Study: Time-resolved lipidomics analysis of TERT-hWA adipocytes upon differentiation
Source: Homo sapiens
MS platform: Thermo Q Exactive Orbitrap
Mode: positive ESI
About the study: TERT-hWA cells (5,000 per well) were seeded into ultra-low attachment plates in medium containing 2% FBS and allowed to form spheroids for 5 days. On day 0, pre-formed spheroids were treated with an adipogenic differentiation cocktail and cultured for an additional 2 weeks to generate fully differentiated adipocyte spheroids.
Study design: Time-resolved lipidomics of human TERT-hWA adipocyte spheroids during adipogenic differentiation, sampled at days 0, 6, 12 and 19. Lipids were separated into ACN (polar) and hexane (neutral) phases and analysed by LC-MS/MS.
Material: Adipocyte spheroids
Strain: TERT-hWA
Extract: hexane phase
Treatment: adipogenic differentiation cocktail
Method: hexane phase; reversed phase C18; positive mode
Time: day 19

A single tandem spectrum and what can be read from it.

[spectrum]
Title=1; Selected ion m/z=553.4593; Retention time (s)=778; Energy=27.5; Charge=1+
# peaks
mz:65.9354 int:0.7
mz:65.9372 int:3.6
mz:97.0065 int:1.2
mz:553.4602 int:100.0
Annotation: Composition C35H62NaO3+; not identified further. Another ion of the same compound would help confirm this.
